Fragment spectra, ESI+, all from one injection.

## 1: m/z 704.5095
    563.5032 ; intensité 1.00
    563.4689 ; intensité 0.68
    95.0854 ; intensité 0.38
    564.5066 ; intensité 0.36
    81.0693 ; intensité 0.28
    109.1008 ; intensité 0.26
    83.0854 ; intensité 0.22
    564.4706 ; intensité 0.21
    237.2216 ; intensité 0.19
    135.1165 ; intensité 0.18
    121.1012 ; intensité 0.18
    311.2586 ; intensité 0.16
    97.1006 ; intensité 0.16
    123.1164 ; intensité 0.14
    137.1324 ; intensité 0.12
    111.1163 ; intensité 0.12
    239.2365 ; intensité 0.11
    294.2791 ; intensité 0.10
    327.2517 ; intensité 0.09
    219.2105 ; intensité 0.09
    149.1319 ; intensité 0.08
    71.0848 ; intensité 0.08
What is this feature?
Formula candidates: C41H70NO8+ (score 0.20, explains 100%). Fragments with one fitting formula: 137.1324 C10H17+, 121.1012 C9H13+, 111.1163 C8H15+, 97.1006 C7H13+, 83.0854 C6H11+, 71.0848 C5H11+. Eluted at 17.8 min.

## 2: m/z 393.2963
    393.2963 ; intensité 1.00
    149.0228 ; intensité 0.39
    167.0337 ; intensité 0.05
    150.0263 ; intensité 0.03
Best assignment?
Ion C22H42NaO4+, likely [M+Na]+ of C22H42O4; structure open. Eluted at 18.0 min.

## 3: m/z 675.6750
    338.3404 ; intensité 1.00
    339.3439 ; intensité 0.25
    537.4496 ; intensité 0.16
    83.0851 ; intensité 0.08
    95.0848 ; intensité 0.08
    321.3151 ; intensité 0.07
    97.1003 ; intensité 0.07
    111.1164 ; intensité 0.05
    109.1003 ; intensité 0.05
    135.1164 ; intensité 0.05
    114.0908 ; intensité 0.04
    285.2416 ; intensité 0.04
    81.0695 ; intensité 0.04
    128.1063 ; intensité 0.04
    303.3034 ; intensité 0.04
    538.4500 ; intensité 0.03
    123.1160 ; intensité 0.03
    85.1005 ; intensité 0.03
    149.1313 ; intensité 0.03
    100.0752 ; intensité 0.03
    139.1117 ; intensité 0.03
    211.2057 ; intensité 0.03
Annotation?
Best ion formula, uncertain: C44H87N2O2+. Eluted at 18.0 min.
Annotated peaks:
  338.3404: C22H44NO+
  321.3151: C22H41O+
  135.1164: C10H15+
  114.0908: C6H12NO+
  111.1164: C8H15+
  109.1003: C8H13+
  97.1003: C7H13+
  95.0848: C7H11+
  83.0851: C6H11+
  81.0695: C6H9+

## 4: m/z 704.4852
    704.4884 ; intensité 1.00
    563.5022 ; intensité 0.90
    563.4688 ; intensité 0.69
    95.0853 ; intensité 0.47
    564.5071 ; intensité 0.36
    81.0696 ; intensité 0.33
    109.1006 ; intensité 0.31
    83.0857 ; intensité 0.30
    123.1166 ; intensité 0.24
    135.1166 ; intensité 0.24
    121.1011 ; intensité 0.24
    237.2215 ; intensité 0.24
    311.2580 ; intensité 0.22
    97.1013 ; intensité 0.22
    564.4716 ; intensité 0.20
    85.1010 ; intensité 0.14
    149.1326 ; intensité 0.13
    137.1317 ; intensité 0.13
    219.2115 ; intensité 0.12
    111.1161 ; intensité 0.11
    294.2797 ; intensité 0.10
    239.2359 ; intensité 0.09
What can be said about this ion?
Ion C37H71NO9P+, likely [M+H]+ of C37H70NO9P; structure open. Eluted at 18.1 min.
Annotated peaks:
  704.4884: C37H71NO9P+ precursor
  563.5022: C36H67O4+
  563.4688: C35H63O5+
  311.2580: C19H35O3+
  294.2797: C19H36NO+
  239.2359: C16H31O+
  237.2215: C16H29O+
  219.2115: C16H27+
  149.1326: C11H17+
  137.1317: C10H17+
  135.1166: C10H15+
  123.1166: C9H15+
  121.1011: C9H13+
  111.1161: C8H15+
  109.1006: C8H13+
  97.1013: C7H13+
  95.0853: C7H11+
  85.1010: C6H13+
  83.0857: C6H11+
  81.0696: C6H9+

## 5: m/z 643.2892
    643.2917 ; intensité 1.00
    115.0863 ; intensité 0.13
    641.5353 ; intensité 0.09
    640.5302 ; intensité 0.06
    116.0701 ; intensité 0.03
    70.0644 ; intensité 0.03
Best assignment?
Fragments with one fitting formula: 116.0701 C5H10NO2+, 115.0863 C5H11N2O+, 70.0644 C4H8N+. Eluted at 18.3 min.

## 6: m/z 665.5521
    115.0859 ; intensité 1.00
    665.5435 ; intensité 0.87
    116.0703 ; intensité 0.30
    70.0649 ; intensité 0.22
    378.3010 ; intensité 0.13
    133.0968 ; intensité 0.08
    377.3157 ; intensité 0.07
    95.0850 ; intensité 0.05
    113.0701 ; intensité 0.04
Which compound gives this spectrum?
Fragments with one fitting formula: 116.0703 C5H10NO2+, 115.0859 C5H11N2O+, 70.0649 C4H8N+. Eluted at 18.6 min.

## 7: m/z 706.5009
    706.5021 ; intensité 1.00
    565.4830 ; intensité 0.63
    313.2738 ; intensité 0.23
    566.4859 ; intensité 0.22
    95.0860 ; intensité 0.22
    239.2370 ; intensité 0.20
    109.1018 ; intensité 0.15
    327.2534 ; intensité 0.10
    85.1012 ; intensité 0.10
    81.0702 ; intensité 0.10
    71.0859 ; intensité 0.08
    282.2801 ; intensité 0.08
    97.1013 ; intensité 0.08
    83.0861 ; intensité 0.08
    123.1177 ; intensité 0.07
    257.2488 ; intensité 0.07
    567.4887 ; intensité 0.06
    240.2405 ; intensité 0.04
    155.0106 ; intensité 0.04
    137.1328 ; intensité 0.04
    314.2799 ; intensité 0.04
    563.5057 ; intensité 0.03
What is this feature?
Tentatively CCCCCCCCCCCCCCCC(=O)NCCOP(=O)(O)OCC(COC(=O)CCCCC)OC(=O)CCCCCCCCC or a related isomer (C37H72NO9P, [M+H]+). Class: Glycerophospholipids. Eluted at 21.3 min.
Annotated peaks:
  706.5021: C37H73NO9P+ precursor
  565.4830: C35H65O5+
  563.5057: C36H67O4+
  327.2534: C19H35O4+
  313.2738: C19H37O3+
  282.2801: C18H36NO+
  257.2488: C16H33O2+
  239.2370: C16H31O+
  155.0106: C3H8O5P+
  137.1328: C10H17+
  123.1177: C9H15+
  109.1018: C8H13+
  97.1013: C7H13+
  95.0860: C7H11+
  85.1012: C6H13+
  83.0861: C6H11+
  81.0702: C6H9+
  71.0859: C5H11+

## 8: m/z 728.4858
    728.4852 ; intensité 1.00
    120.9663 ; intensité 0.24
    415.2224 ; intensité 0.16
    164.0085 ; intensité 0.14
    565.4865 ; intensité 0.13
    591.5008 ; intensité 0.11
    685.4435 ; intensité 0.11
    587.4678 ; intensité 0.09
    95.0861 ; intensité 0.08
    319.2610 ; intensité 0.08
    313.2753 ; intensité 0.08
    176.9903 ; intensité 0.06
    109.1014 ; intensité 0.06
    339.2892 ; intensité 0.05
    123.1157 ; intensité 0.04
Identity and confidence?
Best ion formula, uncertain: C37H72NNaO9P+. Eluted at 21.4 min.
Annotated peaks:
  728.4852: C37H72NNaO9P+ precursor
  685.4435: C35H67NaO9P+ loss of C2H5N
  591.5008: C35H68NaO5+
  587.4678: C35H64NaO5+
  565.4865: C35H65O5+
  313.2753: C19H37O3+
  164.0085: C2H8NNaO4P+
  109.1014: C8H13+
  95.0861: C7H11+

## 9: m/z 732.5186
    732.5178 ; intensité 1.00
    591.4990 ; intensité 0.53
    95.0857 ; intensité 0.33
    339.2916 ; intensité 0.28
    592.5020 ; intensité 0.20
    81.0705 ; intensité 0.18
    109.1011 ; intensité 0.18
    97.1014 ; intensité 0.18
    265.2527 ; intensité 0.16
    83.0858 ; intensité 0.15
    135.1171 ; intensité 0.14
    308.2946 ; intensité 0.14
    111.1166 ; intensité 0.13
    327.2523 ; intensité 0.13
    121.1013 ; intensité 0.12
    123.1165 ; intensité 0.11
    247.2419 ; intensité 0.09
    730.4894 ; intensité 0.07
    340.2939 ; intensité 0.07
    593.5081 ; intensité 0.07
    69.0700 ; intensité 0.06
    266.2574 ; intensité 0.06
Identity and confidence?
Ion C39H75NO9P+, likely [M+H]+ of C39H74NO9P; structure open. Class: Glycerophospholipids. Eluted at 21.5 min.
Annotated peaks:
  732.5178: C39H75NO9P+ precursor
  591.4990: C37H67O5+
  327.2523: C19H35O4+
  308.2946: C20H38NO+
  265.2527: C18H33O+
  247.2419: C18H31+
  135.1171: C10H15+
  123.1165: C9H15+
  121.1013: C9H13+
  111.1166: C8H15+
  109.1011: C8H13+
  97.1014: C7H13+
  95.0857: C7H11+
  83.0858: C6H11+
  81.0705: C6H9+
  69.0700: C5H9+

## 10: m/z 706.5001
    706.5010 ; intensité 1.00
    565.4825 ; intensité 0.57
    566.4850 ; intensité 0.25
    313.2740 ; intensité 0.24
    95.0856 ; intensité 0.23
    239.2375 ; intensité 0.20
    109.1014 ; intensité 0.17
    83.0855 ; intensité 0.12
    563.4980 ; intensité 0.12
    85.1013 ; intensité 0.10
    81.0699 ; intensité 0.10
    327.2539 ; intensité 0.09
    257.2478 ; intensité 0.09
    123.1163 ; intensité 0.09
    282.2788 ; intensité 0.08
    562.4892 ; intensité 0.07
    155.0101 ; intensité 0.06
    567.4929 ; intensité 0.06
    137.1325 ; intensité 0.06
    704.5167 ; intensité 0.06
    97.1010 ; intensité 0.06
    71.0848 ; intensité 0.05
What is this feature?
Tentatively CCCCCCCCCCCCCCCC(=O)NCCOP(=O)(O)OCC(COC(=O)CCCCC)OC(=O)CCCCCCCCC or a related isomer (C37H72NO9P, [M+H]+). Class: Glycerophospholipids. Eluted at 22.6 min.
Annotated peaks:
  706.5010: C37H73NO9P+ precursor
  565.4825: C35H65O5+
  327.2539: C19H35O4+
  313.2740: C19H37O3+
  282.2788: C18H36NO+
  257.2478: C16H33O2+
  239.2375: C16H31O+
  155.0101: C3H8O5P+
  137.1325: C10H17+
  123.1163: C9H15+
  109.1014: C8H13+
  97.1010: C7H13+
  95.0856: C7H11+
  85.1013: C6H13+
  83.0855: C6H11+
  81.0699: C6H9+
  71.0848: C5H11+

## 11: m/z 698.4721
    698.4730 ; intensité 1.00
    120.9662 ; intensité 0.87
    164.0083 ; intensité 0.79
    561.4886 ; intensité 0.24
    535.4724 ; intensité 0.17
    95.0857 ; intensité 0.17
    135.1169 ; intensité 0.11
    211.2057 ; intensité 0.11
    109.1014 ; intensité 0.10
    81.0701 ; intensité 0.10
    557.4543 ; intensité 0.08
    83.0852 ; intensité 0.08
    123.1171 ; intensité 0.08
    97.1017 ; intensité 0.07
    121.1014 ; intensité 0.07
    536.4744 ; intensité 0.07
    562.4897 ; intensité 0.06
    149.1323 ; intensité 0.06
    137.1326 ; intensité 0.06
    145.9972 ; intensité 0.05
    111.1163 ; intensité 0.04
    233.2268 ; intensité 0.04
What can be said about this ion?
Ion formula C36H70NNaO8P+; adduct and structure open. Class: Glycerophospholipids. Eluted at 22.6 min.
Annotated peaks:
  698.4730: C36H70NNaO8P+ precursor
  561.4886: C34H66NaO4+
  557.4543: C34H62NaO4+
  233.2268: C17H29+
  211.2057: C14H27O+
  164.0083: C2H8NNaO4P+
  149.1323: C11H17+
  145.9972: C2H6NNaO3P+
  137.1326: C10H17+
  135.1169: C10H15+
  123.1171: C9H15+
  121.1014: C9H13+
  111.1163: C8H15+
  109.1014: C8H13+
  97.1017: C7H13+
  95.0857: C7H11+
  83.0852: C6H11+
  81.0701: C6H9+

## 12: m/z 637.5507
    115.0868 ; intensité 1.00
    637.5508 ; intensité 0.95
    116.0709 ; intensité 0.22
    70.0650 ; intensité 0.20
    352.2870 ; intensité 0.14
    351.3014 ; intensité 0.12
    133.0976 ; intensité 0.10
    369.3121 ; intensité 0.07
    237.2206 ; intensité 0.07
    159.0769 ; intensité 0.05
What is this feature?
Ion C38H73N2O5+, likely [M+H]+ of C38H72N2O5; structure open. Class: Carboxylic acids and derivatives. Eluted at 22.8 min.
Candidates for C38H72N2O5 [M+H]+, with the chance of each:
  CCCCCCCCC=CCCCCCCCC(=O)OC(CCCCCCC)CCCCCCC(=O)NC(CCCN)C(=O)O 12%
  CCCCCCC=CCCCCCCCC(=O)OC(CCCCCCCC)CCCCCCCC(=O)NC(CCCN)C(=O)O 4%
  CCCCCCCCC=CCCCCCCCC(=O)OC(CCCCCCCCCCCC)CC(=O)NC(CCCN)C(=O)O (in silico) 4%
  CCCCCCCCC=CCCCCCCCCCC(=O)OC(CCCCCC)CCCCCC(=O)NC(CCCN)C(=O)O 3%
  something else 77%
Annotated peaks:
  637.5508: C38H73N2O5+ precursor
  369.3121: C21H41N2O3+
  352.2870: C21H38NO3+
  351.3014: C21H39N2O2+
  237.2206: C16H29O+
  159.0769: C6H11N2O3+
  133.0976: C5H13N2O2+
  116.0709: C5H10NO2+
  115.0868: C5H11N2O+
  70.0650: C4H8N+

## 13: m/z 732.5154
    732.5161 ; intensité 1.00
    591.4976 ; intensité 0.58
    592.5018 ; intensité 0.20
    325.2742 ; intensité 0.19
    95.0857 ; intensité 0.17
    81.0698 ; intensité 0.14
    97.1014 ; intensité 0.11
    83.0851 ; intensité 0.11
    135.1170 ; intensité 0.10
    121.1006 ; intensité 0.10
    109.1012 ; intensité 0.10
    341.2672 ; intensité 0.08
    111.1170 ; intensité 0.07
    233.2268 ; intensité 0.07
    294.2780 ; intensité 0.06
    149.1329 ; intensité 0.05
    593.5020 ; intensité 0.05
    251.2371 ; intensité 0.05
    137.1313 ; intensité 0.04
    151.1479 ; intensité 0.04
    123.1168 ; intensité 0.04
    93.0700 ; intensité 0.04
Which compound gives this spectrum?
Ion C39H75NO9P+, likely [M+H]+ of C39H74NO9P; structure open. Eluted at 22.8 min.
Annotated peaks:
  732.5161: C39H75NO9P+ precursor
  591.4976: C37H67O5+
  341.2672: C20H37O4+
  325.2742: C20H37O3+
  294.2780: C19H36NO+
  251.2371: C17H31O+
  233.2268: C17H29+
  151.1479: C11H19+
  149.1329: C11H17+
  137.1313: C10H17+
  135.1170: C10H15+
  123.1168: C9H15+
  121.1006: C9H13+
  111.1170: C8H15+
  109.1012: C8H13+
  97.1014: C7H13+
  95.0857: C7H11+
  93.0700: C7H9+
  83.0851: C6H11+
  81.0698: C6H9+

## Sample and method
Organism: Burkholderia
Mass spectrometer: impact
Sample metadata: extract: ethyl acetate; strain: Burkholderia thailandensis E264; medium: LB; time: 24 h
Dataset: Burkholderia trimethoprim LB
